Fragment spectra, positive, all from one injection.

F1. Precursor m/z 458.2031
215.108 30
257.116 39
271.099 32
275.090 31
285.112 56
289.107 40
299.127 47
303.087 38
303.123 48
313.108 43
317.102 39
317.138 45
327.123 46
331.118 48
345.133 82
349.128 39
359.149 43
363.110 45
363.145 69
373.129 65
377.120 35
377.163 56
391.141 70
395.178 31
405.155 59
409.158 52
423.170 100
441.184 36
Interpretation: Composition C21H32NO10+; not identified further. Estimated probability 1.00. Elutes at 231 s.
Peak assignments: 215.108 C14H15O2+; 299.127 C18H19O4+; 313.108 C18H17O5+; 317.138 C18H21O5+; 327.123 C19H19O5+; 331.118 C18H19O6+; 345.133 C19H21O6+; 349.128 C18H21O7+; 359.149 C20H23O6+ (loss of CH9NO4); 363.145 C19H23O7+ (loss of C2H9NO3); 373.129 C20H21O7+ (loss of CH11NO3); 405.155 C21H25O8+ (loss of 2 H2O + NH3)

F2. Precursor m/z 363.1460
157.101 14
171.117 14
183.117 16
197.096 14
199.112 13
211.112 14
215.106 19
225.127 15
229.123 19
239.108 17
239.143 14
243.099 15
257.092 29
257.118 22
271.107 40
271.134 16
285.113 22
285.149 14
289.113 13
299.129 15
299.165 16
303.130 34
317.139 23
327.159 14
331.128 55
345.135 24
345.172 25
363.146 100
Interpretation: Ion C19H23O7+, likely [M+H]+ of C19H22O7; structure open. Estimated probability 0.93. Elutes at 232 s.
Peak assignments: 157.101 C12H13+; 171.117 C13H15+; 183.117 C14H15+; 197.096 C14H13O+; 199.112 C14H15O+; 211.112 C15H15O+; 215.106 C14H15O2+; 225.127 C16H17O+; 229.123 C15H17O2+; 239.143 C17H19O+; 257.118 C16H17O3+; 271.134 C17H19O3+ (loss of C2H4O4); 285.113 C17H17O4+ (loss of C2H6O3); 285.149 C18H21O3+ (loss of CH2O4); 299.129 C18H19O4+ (loss of CH2O2 + H2O); 317.139 C18H21O5+ (loss of CH2O2); 345.135 C19H21O6+ (loss of H2O); 363.146 C19H23O7+ (precursor)

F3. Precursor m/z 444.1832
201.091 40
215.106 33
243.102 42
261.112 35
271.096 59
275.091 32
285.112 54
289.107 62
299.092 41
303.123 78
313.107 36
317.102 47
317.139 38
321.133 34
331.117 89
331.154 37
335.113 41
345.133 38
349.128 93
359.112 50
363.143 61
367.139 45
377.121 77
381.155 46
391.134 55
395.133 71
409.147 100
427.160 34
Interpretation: Ion C20H30NO10+, likely [M+NH4]+ of C20H26O10; structure open. Estimated probability 0.95. Elutes at 233 s.
Peak assignments: 201.091 C13H13O2+; 215.106 C14H15O2+; 243.102 C15H15O3+; 261.112 C15H17O4+; 285.112 C17H17O4+; 299.092 C17H15O5+; 303.123 C17H19O5+; 313.107 C18H17O5+; 317.102 C17H17O6+; 317.139 C18H21O5+; 321.133 C17H21O6+; 331.117 C18H19O6+; 331.154 C19H23O5+; 335.113 C17H19O7+; 345.133 C19H21O6+ (loss of CH9NO4); 349.128 C18H21O7+ (loss of C2H9NO3); 359.112 C19H19O7+ (loss of CH11NO3); 363.143 C19H23O7+ (loss of CH7NO3); 367.139 C18H23O8+ (loss of C2H7NO2); 377.121 C19H21O8+ (loss of CH9NO2); 381.155 C19H25O8+ (loss of CH5NO2); 395.133 C19H23O9+ (loss of CH7NO); 427.160 C20H27O10+ (loss of NH3)

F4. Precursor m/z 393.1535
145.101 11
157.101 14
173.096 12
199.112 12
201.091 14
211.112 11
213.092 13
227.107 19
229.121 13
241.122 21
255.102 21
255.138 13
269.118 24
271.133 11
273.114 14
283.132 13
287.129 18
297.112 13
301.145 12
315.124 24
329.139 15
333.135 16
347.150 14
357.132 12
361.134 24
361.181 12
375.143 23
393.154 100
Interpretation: Ion C20H25O8+, likely [M+H]+ of C20H24O8; structure open. Estimated probability 0.89. Elutes at 234 s.
Peak assignments: 145.101 C11H13+; 157.101 C12H13+; 173.096 C12H13O+; 199.112 C14H15O+; 201.091 C13H13O2+; 211.112 C15H15O+; 213.092 C14H13O2+; 227.107 C15H15O2+; 229.121 C15H17O2+; 241.122 C16H17O2+; 255.102 C16H15O3+; 255.138 C17H19O2+; 269.118 C17H17O3+; 271.133 C17H19O3+; 283.132 C18H19O3+; 287.129 C17H19O4+; 297.112 C18H17O4+ (loss of C2H8O4); 315.124 C18H19O5+ (loss of C2H6O3); 329.139 C19H21O5+ (loss of CH2O2 + H2O); 347.150 C19H23O6+ (loss of CH2O2); 357.132 C20H21O6+ (loss of 2 H2O); 375.143 C20H23O7+ (loss of H2O); 393.154 C20H25O8+ (precursor)

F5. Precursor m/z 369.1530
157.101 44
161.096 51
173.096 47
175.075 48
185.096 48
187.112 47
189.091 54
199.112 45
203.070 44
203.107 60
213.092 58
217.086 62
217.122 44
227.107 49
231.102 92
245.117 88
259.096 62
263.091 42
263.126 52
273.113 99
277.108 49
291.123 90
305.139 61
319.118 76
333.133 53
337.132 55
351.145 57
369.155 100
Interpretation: Ion C18H25O8+, likely [M+H]+ of C18H24O8; structure open. Estimated probability 0.89. Elutes at 234 s.
Peak assignments: 157.101 C12H13+; 161.096 C11H13O+; 173.096 C12H13O+; 175.075 C11H11O2+; 185.096 C13H13O+; 187.112 C13H15O+; 189.091 C12H13O2+; 199.112 C14H15O+; 203.070 C12H11O3+; 203.107 C13H15O2+; 217.086 C13H13O3+; 217.122 C14H17O2+; 227.107 C15H15O2+; 231.102 C14H15O3+; 245.117 C15H17O3+; 259.096 C15H15O4+; 263.091 C14H15O5+; 273.113 C16H17O4+ (loss of C2H8O4); 277.108 C15H17O5+ (loss of C3H8O3); 291.123 C16H19O5+ (loss of C2H6O3); 305.139 C17H21O5+ (loss of CH2O2 + H2O); 319.118 C17H19O6+ (loss of CH6O2); 333.133 C18H21O6+ (loss of 2 H2O); 351.145 C18H23O7+ (loss of H2O); 369.155 C18H25O8+ (precursor)

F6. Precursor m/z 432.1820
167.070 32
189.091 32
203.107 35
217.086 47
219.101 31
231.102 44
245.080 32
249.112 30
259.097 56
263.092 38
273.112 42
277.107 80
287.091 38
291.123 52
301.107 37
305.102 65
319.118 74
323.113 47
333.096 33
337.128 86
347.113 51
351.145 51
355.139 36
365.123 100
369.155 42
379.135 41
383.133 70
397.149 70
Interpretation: Likely metal adduct ion. Estimated probability 0.63. Elutes at 235 s.

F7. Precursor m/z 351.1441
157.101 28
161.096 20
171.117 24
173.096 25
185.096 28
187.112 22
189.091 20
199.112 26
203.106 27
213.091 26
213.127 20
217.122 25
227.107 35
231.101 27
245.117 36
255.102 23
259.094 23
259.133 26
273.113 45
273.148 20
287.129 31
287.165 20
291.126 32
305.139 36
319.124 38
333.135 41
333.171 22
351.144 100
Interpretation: Ion C18H23O7+, likely [M+H]+ of C18H22O7; structure open. Estimated probability 0.89. Elutes at 235 s.
Peak assignments: 157.101 C12H13+; 161.096 C11H13O+; 171.117 C13H15+; 173.096 C12H13O+; 185.096 C13H13O+; 187.112 C13H15O+; 189.091 C12H13O2+; 199.112 C14H15O+; 203.106 C13H15O2+; 213.091 C14H13O2+; 213.127 C15H17O+; 217.122 C14H17O2+; 227.107 C15H15O2+; 231.101 C14H15O3+; 245.117 C15H17O3+; 255.102 C16H15O3+ (loss of C2H8O4); 259.133 C16H19O3+ (loss of C2H4O4); 273.113 C16H17O4+ (loss of C2H6O3); 273.148 C17H21O3+ (loss of CH2O4); 287.129 C17H19O4+ (loss of CH2O2 + H2O); 305.139 C17H21O5+ (loss of CH2O2); 333.135 C18H21O6+ (loss of H2O); 351.144 C18H23O7+ (precursor)

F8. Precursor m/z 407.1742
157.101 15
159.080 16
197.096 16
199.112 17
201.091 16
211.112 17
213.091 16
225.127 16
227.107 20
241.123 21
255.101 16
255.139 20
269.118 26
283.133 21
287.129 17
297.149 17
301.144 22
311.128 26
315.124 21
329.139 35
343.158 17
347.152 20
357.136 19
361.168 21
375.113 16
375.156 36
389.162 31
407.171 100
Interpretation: Probably not a sample metabolite as such: calcium adduct ion, CaC17H34NO5Cl+. Estimated probability 0.67. Elutes at 236 s.

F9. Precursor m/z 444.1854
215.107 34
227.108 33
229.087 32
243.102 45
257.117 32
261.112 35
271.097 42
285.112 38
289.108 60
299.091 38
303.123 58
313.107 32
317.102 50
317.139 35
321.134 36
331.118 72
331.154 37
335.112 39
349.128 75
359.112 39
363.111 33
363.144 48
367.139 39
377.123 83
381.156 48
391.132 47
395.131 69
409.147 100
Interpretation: Composition C20H30NO10+; not identified further. Estimated probability 1.00. Elutes at 237 s.
Peak assignments: 215.107 C14H15O2+; 229.087 C14H13O3+; 243.102 C15H15O3+; 261.112 C15H17O4+; 285.112 C17H17O4+; 299.091 C17H15O5+; 303.123 C17H19O5+; 313.107 C18H17O5+; 317.102 C17H17O6+; 317.139 C18H21O5+; 321.134 C17H21O6+; 331.118 C18H19O6+; 331.154 C19H23O5+; 335.112 C17H19O7+; 349.128 C18H21O7+ (loss of C2H9NO3); 359.112 C19H19O7+ (loss of CH11NO3); 363.144 C19H23O7+ (loss of CH7NO3); 367.139 C18H23O8+ (loss of C2H7NO2); 377.123 C19H21O8+ (loss of CH9NO2); 381.156 C19H25O8+ (loss of CH5NO2)

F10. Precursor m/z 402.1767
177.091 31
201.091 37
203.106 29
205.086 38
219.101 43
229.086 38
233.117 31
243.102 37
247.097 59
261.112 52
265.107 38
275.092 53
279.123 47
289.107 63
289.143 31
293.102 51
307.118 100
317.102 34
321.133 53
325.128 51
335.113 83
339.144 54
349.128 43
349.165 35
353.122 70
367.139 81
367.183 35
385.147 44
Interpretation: Likely metal adduct ion. Estimated probability 0.70. Elutes at 238 s.

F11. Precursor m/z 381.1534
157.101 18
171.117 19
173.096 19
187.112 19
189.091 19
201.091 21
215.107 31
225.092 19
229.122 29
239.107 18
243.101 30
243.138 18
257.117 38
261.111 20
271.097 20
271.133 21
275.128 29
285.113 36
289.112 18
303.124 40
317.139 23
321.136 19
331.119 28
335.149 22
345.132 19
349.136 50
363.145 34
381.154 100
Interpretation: Ion C19H25O8+, likely [M+H]+ of C19H24O8; structure open. Estimated probability 0.92. Elutes at 238 s.
Peak assignments: 157.101 C12H13+; 171.117 C13H15+; 173.096 C12H13O+; 187.112 C13H15O+; 189.091 C12H13O2+; 201.091 C13H13O2+; 215.107 C14H15O2+; 229.122 C15H17O2+; 239.107 C16H15O2+; 243.101 C15H15O3+; 243.138 C16H19O2+; 257.117 C16H17O3+; 271.097 C16H15O4+; 271.133 C17H19O3+; 275.128 C16H19O4+; 285.113 C17H17O4+ (loss of C2H8O4); 303.124 C17H19O5+ (loss of C2H6O3); 317.139 C18H21O5+ (loss of CH2O2 + H2O); 331.119 C18H19O6+ (loss of CH6O2); 335.149 C18H23O6+ (loss of CH2O2); 345.132 C19H21O6+ (loss of 2 H2O); 363.145 C19H23O7+ (loss of H2O); 381.154 C19H25O8+ (precursor)

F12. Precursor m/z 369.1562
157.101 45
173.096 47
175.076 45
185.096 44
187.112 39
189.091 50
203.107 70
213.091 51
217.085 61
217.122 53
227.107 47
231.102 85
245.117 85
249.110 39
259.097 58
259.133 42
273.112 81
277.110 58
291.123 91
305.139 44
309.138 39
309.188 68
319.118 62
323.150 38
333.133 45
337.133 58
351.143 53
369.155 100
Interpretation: Ion C18H25O8+, likely [M+H]+ of C18H24O8; structure open. Estimated probability 0.89. Elutes at 239 s.
Peak assignments: 157.101 C12H13+; 173.096 C12H13O+; 175.076 C11H11O2+; 185.096 C13H13O+; 187.112 C13H15O+; 189.091 C12H13O2+; 203.107 C13H15O2+; 217.085 C13H13O3+; 217.122 C14H17O2+; 227.107 C15H15O2+; 231.102 C14H15O3+; 245.117 C15H17O3+; 259.097 C15H15O4+; 259.133 C16H19O3+; 273.112 C16H17O4+ (loss of C2H8O4); 291.123 C16H19O5+ (loss of C2H6O3); 305.139 C17H21O5+ (loss of CH2O2 + H2O); 319.118 C17H19O6+ (loss of CH6O2); 323.150 C17H23O6+ (loss of CH2O2); 333.133 C18H21O6+ (loss of 2 H2O); 351.143 C18H23O7+ (loss of H2O); 369.155 C18H25O8+ (precursor)

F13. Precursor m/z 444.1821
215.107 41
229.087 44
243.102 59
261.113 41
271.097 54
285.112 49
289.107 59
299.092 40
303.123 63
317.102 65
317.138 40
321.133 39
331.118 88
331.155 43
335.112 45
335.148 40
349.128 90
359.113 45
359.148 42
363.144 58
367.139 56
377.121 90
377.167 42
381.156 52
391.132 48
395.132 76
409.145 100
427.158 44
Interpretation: Likely metal adduct ion. Estimated probability 0.62. Elutes at 240 s.

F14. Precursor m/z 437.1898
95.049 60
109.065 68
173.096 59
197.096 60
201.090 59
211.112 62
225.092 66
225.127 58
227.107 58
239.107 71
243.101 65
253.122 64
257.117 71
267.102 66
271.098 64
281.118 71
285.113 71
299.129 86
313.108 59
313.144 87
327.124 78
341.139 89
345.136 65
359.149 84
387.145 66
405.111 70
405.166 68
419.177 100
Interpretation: Likely metal adduct ion. Estimated probability 0.61. Elutes at 240 s.

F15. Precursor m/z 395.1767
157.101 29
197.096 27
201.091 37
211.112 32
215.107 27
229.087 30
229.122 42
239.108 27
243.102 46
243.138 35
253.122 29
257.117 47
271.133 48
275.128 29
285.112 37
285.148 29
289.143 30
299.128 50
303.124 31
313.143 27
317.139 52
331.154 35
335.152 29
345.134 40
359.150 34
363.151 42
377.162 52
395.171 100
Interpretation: Probably not a sample metabolite as such: calcium adduct ion, CaC16H35O6S+. Estimated probability 0.66. Elutes at 243 s.

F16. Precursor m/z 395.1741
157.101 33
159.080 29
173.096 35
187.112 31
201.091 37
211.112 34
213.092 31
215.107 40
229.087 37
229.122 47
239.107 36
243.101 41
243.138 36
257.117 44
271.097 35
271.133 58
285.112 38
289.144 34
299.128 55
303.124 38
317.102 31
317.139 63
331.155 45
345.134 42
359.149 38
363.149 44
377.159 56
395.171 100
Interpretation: Probably not a sample metabolite as such: calcium adduct ion, CaC16H35O6S+. Estimated probability 0.66. Elutes at 244 s.

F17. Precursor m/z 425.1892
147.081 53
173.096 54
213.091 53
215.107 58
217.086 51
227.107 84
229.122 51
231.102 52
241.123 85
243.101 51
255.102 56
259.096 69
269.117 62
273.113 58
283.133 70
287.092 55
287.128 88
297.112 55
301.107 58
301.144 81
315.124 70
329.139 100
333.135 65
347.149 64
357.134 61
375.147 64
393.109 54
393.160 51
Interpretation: Probably not a sample metabolite as such: calcium adduct ion, CaC17H37O7S+. Estimated probability 0.58. Elutes at 244 s.

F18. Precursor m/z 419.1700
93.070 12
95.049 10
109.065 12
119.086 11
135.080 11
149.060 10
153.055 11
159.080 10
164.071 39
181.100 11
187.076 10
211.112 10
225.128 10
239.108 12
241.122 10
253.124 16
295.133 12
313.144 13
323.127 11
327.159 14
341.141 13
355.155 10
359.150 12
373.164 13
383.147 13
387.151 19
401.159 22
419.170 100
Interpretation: Ion C22H27O8+, likely [M+H]+ of C22H26O8; structure open. Estimated probability 0.71. Elutes at 244 s.
Peak assignments: 93.070 C7H9+; 95.049 C6H7O+; 109.065 C7H9O+; 119.086 C9H11+; 135.080 C9H11O+; 149.060 C9H9O2+; 153.055 C8H9O3+; 159.080 C11H11O+; 187.076 C12H11O2+; 211.112 C15H15O+; 225.128 C16H17O+; 239.108 C16H15O2+; 241.122 C16H17O2+; 253.124 C17H17O2+; 295.133 C19H19O3+; 313.144 C19H21O4+; 323.127 C20H19O4+ (loss of C2H8O4); 327.159 C20H23O4+ (loss of C2H4O4); 355.155 C21H23O5+ (loss of CH2O2 + H2O); 359.150 C20H23O6+ (loss of C2H4O2); 373.164 C21H25O6+ (loss of CH2O2); 401.159 C22H25O7+ (loss of H2O); 419.170 C22H27O8+ (precursor)

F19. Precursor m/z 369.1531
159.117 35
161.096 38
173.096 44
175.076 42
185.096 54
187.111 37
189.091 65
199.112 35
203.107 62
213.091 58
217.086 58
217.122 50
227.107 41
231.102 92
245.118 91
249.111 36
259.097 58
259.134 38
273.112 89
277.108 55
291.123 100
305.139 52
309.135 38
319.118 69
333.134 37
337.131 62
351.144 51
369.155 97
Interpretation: Ion C18H25O8+, likely [M+H]+ of C18H24O8; structure open. Estimated probability 0.90. Elutes at 245 s.
Peak assignments: 159.117 C12H15+; 161.096 C11H13O+; 173.096 C12H13O+; 175.076 C11H11O2+; 185.096 C13H13O+; 187.111 C13H15O+; 189.091 C12H13O2+; 199.112 C14H15O+; 203.107 C13H15O2+; 217.086 C13H13O3+; 217.122 C14H17O2+; 227.107 C15H15O2+; 231.102 C14H15O3+; 245.118 C15H17O3+; 249.111 C14H17O4+; 259.097 C15H15O4+; 259.134 C16H19O3+; 273.112 C16H17O4+ (loss of C2H8O4); 277.108 C15H17O5+ (loss of C3H8O3); 291.123 C16H19O5+ (loss of C2H6O3); 305.139 C17H21O5+ (loss of CH2O2 + H2O); 319.118 C17H19O6+ (loss of CH6O2); 333.134 C18H21O6+ (loss of 2 H2O); 351.144 C18H23O7+ (loss of H2O); 369.155 C18H25O8+ (precursor)

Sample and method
Source given for the study: environmental samples
Mass spectrometer: Q Exactive
Study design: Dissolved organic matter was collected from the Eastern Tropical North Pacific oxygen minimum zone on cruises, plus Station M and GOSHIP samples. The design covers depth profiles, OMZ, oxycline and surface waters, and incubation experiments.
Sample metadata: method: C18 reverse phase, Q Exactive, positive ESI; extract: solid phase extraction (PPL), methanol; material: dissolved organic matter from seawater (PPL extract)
Project: Lab ETNP 2017 and 2018
Keywords: DOM, marine metabolomes
